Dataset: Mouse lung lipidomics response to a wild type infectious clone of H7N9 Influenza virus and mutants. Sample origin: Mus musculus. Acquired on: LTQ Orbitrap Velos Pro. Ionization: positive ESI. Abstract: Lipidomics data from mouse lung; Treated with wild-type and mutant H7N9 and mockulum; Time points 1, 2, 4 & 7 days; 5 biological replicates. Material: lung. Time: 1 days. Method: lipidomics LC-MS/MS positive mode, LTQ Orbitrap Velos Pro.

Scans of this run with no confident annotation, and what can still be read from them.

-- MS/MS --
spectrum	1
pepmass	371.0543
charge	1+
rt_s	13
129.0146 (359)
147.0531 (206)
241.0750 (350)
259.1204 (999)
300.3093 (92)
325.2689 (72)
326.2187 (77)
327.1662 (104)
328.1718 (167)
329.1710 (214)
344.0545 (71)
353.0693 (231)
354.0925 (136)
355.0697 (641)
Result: Reads as metal adduct ion. A better scan would help confirm this. (p = 0.75)

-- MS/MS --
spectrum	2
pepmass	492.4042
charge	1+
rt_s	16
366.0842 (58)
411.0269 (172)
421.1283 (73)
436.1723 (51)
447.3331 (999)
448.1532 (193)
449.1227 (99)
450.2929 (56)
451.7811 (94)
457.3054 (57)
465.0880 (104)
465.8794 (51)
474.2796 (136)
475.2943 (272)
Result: Best ion formula, uncertain: C30H54NO4+.

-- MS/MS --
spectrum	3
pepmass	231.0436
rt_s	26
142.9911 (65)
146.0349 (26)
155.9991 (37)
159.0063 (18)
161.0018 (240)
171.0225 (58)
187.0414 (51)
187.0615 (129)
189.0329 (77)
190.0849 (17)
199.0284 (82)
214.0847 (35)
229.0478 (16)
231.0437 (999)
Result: Best ion formula, uncertain: C8H11N2O4S+. This spectrum alone may not be enough to confirm it. (p = 0.64).
Annotated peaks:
231.0437 = precursor
189.0329 = C6H9N2O3S+
171.0225 = C6H7N2O2S+
161.0018 = C4H5N2O3S+
155.9991 = C5H4N2O2S+•
142.9911 = C4H3N2O2S+

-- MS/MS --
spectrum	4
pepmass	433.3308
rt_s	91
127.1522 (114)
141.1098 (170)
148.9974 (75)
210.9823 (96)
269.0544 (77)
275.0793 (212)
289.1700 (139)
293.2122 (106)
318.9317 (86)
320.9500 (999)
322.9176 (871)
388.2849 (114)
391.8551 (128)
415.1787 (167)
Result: Best ion formula, uncertain: C27H45O4+. Much of the strong signal is not assigned to this ion.

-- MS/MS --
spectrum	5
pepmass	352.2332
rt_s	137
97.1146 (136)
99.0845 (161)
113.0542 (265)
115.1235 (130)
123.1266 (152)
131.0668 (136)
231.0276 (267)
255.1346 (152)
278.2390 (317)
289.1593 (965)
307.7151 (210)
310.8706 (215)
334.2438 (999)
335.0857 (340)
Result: By mass alone: 115.1235 C6H15N2+.

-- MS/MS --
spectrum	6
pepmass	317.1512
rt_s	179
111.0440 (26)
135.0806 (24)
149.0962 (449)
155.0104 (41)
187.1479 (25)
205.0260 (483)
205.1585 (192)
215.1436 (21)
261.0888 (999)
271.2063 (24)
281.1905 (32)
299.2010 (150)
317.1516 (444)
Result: Candidate ion formulas, none certain: C15H26O5P+ 0.08. Losses from the precursor: C4H8 to 261.0888. By mass alone: 149.0962 C10H13O+.

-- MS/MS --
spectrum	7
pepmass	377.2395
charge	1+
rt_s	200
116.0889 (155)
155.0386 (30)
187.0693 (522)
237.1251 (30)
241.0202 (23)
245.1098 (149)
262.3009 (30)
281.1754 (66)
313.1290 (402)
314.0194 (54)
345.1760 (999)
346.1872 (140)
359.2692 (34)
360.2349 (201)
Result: Best ion formula, uncertain: C16H33N4O6+. A better scan would help confirm this.

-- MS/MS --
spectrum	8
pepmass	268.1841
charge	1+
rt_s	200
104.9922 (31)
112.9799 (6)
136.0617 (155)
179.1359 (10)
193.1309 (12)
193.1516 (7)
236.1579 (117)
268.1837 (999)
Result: Losses from the precursor: CH4O to 236.1579.

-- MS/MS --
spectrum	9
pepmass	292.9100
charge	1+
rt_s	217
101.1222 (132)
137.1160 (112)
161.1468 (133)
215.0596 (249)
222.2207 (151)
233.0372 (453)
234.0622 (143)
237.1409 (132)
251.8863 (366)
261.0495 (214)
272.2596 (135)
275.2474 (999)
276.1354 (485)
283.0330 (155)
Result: Reads as inorganic or metal-containing ion. A better scan would help confirm this. (p = 0.78)

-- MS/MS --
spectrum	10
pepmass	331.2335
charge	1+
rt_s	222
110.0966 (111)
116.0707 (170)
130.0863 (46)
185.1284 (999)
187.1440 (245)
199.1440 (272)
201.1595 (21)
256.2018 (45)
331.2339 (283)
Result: Candidate ion formulas, none certain: C15H31N4O4+ 0.88. The first would be C15H30N4O4 as [M+H]+. If C15H31N4O4+: peaks explained: 256.2018 C13H26N3O2+, 199.1440 C10H19N2O2+, 187.1440 C9H19N2O2+, 185.1284 C9H17N2O2+, 130.0863 C6H12NO2+, 116.0707 C5H10NO2+, 110.0966 C7H12N+.

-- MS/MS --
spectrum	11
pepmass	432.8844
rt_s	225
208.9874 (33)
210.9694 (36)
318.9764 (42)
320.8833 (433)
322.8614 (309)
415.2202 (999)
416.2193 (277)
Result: Reads as inorganic or metal-containing ion. A better scan would help confirm this. (p = 0.78)

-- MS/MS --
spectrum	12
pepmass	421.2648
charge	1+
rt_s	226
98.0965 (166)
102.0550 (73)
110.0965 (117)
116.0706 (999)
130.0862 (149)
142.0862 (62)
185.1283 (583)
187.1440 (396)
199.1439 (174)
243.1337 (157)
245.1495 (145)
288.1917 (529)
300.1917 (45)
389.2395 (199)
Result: Candidate ion formulas, none certain: C18H37N4O7+ 0.41. Losses from the precursor: CH4O to 389.2395. By mass alone: 142.0862 C7H12NO2+, 130.0862 C6H12NO2+, 116.0706 C5H10NO2+, 110.0965 C7H12N+, 102.0550 C4H8NO2+, 98.0965 C6H12N+.

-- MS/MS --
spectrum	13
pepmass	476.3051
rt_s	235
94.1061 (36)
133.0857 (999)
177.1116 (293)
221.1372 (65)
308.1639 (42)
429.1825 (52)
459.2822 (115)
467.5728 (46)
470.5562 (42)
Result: Likely decaethylene glycol, OCCOCCOCCOCCOCCOCCOCCOCCOCCOCCO (C20H42O11, [M+NH4]+). Likely class: Organooxygen compounds. (p = 0.87).
Annotated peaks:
459.2822 = C20H43O11+
177.1116 = C8H17O4+ from *CCOCCOCCOCCO
133.0857 = C6H13O3+ from *CCOCCOCCO
Ranked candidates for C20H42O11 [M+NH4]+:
0.87 decaethylene glycol, OCCOCCOCCOCCOCCOCCOCCOCCOCCOCCO
0.13 something else

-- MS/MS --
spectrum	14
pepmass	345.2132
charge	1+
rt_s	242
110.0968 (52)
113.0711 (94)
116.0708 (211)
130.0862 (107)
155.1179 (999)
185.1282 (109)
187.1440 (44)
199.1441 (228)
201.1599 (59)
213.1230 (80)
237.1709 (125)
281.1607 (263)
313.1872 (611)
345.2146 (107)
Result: Candidate ion formulas, none certain: C15H29N4O5+ 0.27. Losses from the precursor: CH4O to 313.1872. By mass alone: 155.1179 C8H15N2O+, 130.0862 C6H12NO2+, 116.0708 C5H10NO2+, 113.0711 C5H9N2O+, 110.0968 C7H12N+.

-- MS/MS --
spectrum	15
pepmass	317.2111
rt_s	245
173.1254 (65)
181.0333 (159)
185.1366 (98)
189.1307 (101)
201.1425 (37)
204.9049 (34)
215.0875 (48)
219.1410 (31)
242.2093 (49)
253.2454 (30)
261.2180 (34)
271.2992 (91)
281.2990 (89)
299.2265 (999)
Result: Ion formula C20H29O3+; adduct and structure open. A better scan would help confirm this. Much of the strong signal is not assigned to this ion.
